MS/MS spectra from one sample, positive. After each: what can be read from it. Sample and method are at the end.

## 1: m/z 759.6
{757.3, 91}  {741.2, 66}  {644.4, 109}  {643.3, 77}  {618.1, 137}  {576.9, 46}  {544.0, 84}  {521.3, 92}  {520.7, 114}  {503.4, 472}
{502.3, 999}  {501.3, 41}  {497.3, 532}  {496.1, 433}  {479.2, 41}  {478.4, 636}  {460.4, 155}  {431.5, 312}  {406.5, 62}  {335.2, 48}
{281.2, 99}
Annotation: Best ion formula, uncertain: C42H81NO8P+. The selected precursor is its M+1 isotope peak. Retention time: 35.3 min. Energy setting: 35.

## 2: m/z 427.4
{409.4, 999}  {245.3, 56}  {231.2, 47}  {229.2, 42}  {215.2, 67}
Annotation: Best ion formula, uncertain: C30H51O+. This scan alone may not settle the call. Retention time: 48.0 min. Energy setting: 35.

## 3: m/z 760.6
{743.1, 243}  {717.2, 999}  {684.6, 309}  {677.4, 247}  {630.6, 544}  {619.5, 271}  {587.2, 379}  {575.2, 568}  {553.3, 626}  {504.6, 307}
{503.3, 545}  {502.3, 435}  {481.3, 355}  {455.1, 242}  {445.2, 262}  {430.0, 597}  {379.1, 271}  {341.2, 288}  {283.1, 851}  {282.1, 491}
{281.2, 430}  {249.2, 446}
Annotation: Best ion formula, uncertain: C42H83NO8P+. This scan alone may not settle the call. Retention time: 49.8 min. Energy setting: 35.

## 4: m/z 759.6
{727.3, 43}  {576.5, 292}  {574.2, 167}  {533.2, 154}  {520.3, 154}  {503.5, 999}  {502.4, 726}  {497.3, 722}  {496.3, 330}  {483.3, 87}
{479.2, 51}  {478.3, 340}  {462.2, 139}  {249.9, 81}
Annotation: Best ion formula, uncertain: C42H81NO8P+. The selected precursor is its M+1 isotope peak. Retention time: 39.1 min. Energy setting: 35.

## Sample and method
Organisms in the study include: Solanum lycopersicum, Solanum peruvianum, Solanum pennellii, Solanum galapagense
Acquired on: LTQ-FT (Thermo Fisher Scientific)
Sample metadata: cultivar: LA3858; tissue: fruit; organism: Solanum peruvianum
Study: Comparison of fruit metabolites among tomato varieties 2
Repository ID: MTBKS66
